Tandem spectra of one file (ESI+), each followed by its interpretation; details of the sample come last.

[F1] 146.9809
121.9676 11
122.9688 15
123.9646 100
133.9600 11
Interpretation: Reads as inorganic or metal-containing ion. Retention time: 292 s.

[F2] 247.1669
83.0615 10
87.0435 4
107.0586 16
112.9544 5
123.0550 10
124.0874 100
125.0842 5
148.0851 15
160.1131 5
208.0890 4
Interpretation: The ion is C12H19N6+. This scan alone may not settle the call. Retention time: 287 s.
Peak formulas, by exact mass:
- 124.0874 C6H10N3+ (loss of C6H9N3)
- 83.0615 C4H7N2+ (loss of C8H12N4)

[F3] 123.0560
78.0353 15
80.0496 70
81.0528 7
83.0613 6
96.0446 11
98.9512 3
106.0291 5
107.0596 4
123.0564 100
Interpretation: [M+H]+ of C6H6N2O, probably Nicotinamide, NC(=O)c1cccnc1. Retention time: 288 s.
Structure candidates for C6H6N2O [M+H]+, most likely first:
- Nicotinamide, NC(=O)c1cccnc1, p=0.89
- something else, p=0.11
Peak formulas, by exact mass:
- 123.0564 C6H7N2O+ (precursor)
- 106.0291 C6H4NO+ (loss of NH3)
- 96.0446 C5H6NO+ (loss of HCN)
- 80.0496 C5H6N+ (loss of HNCO)
- 78.0353 C5H4N+ (loss of CH3NO)

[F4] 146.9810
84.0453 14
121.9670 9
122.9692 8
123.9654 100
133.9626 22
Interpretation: Reads as inorganic or metal-containing ion. Retention time: 294 s.

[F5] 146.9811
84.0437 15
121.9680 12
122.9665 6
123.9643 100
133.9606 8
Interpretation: Reads as inorganic or metal-containing ion. Retention time: 295 s.

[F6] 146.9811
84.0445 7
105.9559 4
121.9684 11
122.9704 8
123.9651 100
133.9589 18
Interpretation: Reads as inorganic or metal-containing ion. Retention time: 288 s.

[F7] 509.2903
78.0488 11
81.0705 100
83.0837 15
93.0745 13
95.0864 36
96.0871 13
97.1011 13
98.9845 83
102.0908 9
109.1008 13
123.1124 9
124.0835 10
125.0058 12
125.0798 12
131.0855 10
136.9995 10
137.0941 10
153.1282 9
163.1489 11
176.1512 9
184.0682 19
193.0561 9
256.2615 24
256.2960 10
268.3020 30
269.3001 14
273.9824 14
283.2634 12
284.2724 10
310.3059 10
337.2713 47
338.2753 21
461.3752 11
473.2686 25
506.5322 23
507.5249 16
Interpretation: Tentative composition C24H46O9P+. This ion alone may not settle the call. Retention time: 291 s.
Peak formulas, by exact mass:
- 473.2686 C24H42O7P+ (loss of 2 H2O)
- 337.2713 C21H37O3+ (loss of C3H9O6P)
- 283.2634 C18H35O2+
- 163.1489 C12H19+
- 153.1282 C10H17O+
- 136.9995 C3H6O4P+
- 131.0855 C10H11+
- 109.1008 C8H13+
- 98.9845 H4O4P+
- 97.1011 C7H13+
- 95.0864 C7H11+
- 81.0705 C6H9+

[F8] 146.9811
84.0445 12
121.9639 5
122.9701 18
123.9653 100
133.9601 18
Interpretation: Reads as inorganic or metal-containing ion. Retention time: 296 s.

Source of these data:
Source: Mus musculus
MS platform: maXis
Material: heart tissue
Health: uninfected control
Title: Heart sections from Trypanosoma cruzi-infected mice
